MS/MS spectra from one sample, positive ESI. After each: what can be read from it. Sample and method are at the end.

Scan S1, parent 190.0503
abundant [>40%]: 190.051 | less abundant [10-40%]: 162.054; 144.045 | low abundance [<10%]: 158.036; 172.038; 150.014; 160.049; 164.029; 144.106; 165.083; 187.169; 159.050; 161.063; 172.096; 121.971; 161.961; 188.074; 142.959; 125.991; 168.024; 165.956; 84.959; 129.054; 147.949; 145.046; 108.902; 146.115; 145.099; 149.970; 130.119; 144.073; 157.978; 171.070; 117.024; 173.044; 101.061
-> Ion formula C10H8NO3+; adduct and structure open. Retention 2.1 min.

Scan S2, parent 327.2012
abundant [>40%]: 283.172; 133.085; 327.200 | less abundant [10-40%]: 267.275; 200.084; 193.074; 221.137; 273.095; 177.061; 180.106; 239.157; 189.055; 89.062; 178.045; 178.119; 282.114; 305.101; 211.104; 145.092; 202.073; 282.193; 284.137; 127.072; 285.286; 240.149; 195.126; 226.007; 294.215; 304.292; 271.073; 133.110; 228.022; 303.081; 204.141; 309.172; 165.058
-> Tentatively heptaethylene glycol, OCCOCCOCCOCCOCCOCCOCCO (C14H30O8, [M+H]+). Much of the strong signal is not assigned to this ion. Retention 2.1 min.

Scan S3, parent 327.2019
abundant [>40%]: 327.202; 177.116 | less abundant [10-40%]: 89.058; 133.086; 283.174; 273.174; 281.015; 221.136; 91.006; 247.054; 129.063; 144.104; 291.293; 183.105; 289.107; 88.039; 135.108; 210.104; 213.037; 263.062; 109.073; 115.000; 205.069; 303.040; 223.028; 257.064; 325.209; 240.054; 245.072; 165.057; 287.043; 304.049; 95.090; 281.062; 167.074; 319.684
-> Tentative composition C14H31O8+. Much of the strong signal is not assigned to this ion. Retention 2.1 min.

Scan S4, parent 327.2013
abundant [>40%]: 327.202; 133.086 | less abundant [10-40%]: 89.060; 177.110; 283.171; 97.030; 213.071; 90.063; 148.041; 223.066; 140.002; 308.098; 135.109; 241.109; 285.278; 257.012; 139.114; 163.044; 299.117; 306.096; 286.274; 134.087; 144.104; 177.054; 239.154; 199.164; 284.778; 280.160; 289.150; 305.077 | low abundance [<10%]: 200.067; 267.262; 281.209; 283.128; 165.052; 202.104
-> Tentatively heptaethylene glycol, OCCOCCOCCOCCOCCOCCOCCO (C14H30O8, [M+H]+). Much of the strong signal is not assigned to this ion. Retention 2.1 min.

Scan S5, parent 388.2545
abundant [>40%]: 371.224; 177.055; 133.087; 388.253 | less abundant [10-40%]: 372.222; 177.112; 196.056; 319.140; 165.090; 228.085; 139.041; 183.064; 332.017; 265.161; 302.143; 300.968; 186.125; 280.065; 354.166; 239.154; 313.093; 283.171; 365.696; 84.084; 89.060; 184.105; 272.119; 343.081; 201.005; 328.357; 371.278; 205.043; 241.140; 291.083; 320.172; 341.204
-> Tentative composition C16H38NO9+. Retention 2.2 min.

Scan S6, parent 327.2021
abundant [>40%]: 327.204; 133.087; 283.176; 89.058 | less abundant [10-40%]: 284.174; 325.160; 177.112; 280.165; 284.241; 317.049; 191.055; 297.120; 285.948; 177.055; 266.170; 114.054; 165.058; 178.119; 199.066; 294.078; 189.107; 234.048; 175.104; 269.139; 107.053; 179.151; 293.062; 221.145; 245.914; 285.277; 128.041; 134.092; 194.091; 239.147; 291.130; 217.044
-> Tentatively heptaethylene glycol, OCCOCCOCCOCCOCCOCCOCCO (C14H30O8, [M+H]+). Much of the strong signal is not assigned to this ion. Retention 2.2 min.

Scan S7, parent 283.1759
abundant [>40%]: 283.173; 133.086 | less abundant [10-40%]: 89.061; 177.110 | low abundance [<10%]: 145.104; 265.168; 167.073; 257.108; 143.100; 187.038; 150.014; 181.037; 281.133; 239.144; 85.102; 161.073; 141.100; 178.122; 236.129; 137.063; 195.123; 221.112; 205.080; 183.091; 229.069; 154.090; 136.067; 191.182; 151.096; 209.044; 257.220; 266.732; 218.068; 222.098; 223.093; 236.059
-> Tentatively Hexaethylene glycol, OCCOCCOCCOCCOCCOCCO (C12H26O7, [M+H]+). Retention 2.2 min.

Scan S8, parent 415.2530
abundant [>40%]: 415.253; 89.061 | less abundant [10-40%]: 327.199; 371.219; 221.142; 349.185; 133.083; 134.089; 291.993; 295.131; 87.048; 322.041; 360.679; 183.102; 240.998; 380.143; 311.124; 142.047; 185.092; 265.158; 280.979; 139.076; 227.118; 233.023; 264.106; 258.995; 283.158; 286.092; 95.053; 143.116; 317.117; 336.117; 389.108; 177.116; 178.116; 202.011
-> Tentative composition C18H39O10+. This scan alone may not settle the call. Much of the strong signal is not assigned to this ion. Retention 2.2 min.

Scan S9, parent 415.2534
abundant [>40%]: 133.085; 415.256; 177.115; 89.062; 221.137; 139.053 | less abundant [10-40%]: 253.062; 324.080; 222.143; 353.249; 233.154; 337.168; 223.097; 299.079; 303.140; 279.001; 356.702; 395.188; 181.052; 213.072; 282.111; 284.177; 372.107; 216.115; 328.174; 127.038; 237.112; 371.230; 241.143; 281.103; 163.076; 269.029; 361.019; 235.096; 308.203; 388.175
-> Tentative composition C18H39O10+. This scan alone may not settle the call. Much of the strong signal is not assigned to this ion. Retention 2.2 min.

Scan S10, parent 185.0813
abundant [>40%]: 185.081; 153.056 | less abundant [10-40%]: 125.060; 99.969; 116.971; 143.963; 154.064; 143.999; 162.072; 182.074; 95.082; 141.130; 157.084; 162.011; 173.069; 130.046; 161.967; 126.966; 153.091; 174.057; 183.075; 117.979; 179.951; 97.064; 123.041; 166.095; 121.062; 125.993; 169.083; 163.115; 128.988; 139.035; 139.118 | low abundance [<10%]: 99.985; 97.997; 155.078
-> Tentative composition C9H13O4+. Much of the strong signal is not assigned to this ion. Retention 2.3 min.

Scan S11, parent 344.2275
abundant [>40%]: 327.203 [C14H31O8+] | less abundant [10-40%]: 133.088 [C6H13O3+ (*CCOCCOCCO)]; 89.060 [C4H9O2+ (*CCOCCO)]; 185.082 [C9H13O4+]; 344.226 [precursor]; 328.203; 177.111 [C8H17O4+ (*CCOCCOCCOCCO)] | low abundance [<10%]: 214.116; 329.205; 212.091; 268.071; 166.082; 163.118; 241.091; 229.066; 279.809; 91.071; 213.098 [C7H17O7+]; 97.028 [C5H5O2+]; 247.123; 272.066; 311.064; 120.088; 238.060; 250.961; 275.128; 183.082; 210.087; 283.160; 299.213; 211.079; 325.163; 119.050; 154.058; 187.107; 259.075
-> Likely heptaethylene glycol, OCCOCCOCCOCCOCCOCCOCCO (C14H30O8, [M+NH4]+). This scan alone may not settle the call. Estimated probability 0.76. Retention 2.3 min.
Ranked candidates for C14H30O8 [M+NH4]+: heptaethylene glycol, OCCOCCOCCOCCOCCOCCOCCO: 76%; other: 24%

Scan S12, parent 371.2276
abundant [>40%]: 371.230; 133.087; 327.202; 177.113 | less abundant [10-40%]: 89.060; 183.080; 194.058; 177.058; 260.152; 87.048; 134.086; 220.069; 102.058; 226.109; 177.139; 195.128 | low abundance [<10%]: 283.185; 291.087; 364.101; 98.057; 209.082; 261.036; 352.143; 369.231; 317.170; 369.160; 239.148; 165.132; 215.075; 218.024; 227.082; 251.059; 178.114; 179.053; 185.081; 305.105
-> Ion formula C16H35O9+; adduct and structure open. Retention 2.4 min.

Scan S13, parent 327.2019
abundant [>40%]: 327.202 [precursor]; 177.111 [C8H17O4+]; 133.087 [C6H13O3+] | less abundant [10-40%]: 89.060 [C4H9O2+]; 239.152; 325.164 | low abundance [<10%]: 107.051; 267.265; 183.082; 87.043 [C4H7O2+]; 204.036; 145.073; 189.099; 283.174 [C12H27O7+]; 136.123; 145.092; 200.089; 161.068; 131.069 [C6H11O3+]; 154.095; 207.089; 219.119; 224.096; 188.148; 221.143; 245.084; 143.064; 207.800; 167.101; 200.050; 225.128; 169.133; 149.094 [C10H13O+]; 223.153 [C10H23O5+]; 229.079; 286.298
-> Tentatively heptaethylene glycol, OCCOCCOCCOCCOCCOCCOCCO (C14H30O8, [M+H]+). Likely class: Organooxygen compounds. Estimated probability 0.61. Retention 2.4 min.
Ranked candidates for C14H30O8 [M+H]+: heptaethylene glycol, OCCOCCOCCOCCOCCOCCOCCO: 61%; other: 39%

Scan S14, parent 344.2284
abundant [>40%]: 327.202 [C14H31O8+] | less abundant [10-40%]: 133.087 [C6H13O3+ (*CCOCCOCCO)]; 185.083; 328.205; 344.224 [precursor]; 163.073; 243.057; 197.101 [C7H17O6+]; 229.114; 177.114 [C8H17O4+ (*CCOCCOCCOCCO)] | low abundance [<10%]: 334.157; 247.126; 89.061 [C4H9O2+ (*CCOCCO)]; 325.206; 130.064; 265.103; 207.086; 335.154; 275.108; 187.139; 233.047; 167.076; 222.090; 249.116; 147.082 [C10H11O+]; 177.138; 308.154; 167.002; 131.049 [C9H7O+]; 155.065; 225.137; 261.013; 115.009; 239.166; 308.189; 327.252
-> Likely heptaethylene glycol, OCCOCCOCCOCCOCCOCCOCCO (C14H30O8, [M+NH4]+). This scan alone may not settle the call. Estimated probability 0.77. Retention 2.4 min.
Ranked candidates for C14H30O8 [M+NH4]+: heptaethylene glycol, OCCOCCOCCOCCOCCOCCOCCO: 77%; other: 23%

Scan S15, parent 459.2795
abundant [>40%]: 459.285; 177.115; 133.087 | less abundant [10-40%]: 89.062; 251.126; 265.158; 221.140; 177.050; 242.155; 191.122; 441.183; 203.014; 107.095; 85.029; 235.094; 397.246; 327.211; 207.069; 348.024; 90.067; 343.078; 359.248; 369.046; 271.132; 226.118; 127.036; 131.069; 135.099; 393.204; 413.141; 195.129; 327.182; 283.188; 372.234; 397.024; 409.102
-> Tentative composition C20H43O11+. Much of the strong signal is not assigned to this ion. Retention 2.4 min.

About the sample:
Organism or sample type: Homo sapiens
MS platform: maXis
Study design: Molecular traces left on hands and phones were sampled from volunteers, repeated 4 months after a first collection. The study asks how stable personal skin and lifestyle chemistry is on hands and phones over time.
Run details: method: maXis Impact, ESI positive; extract: ethanol-water (1:1); time: 4 months after first collection (Time2); material: hand skin swab
Dataset: Trace detection 10 volunteers 4 months later Time2
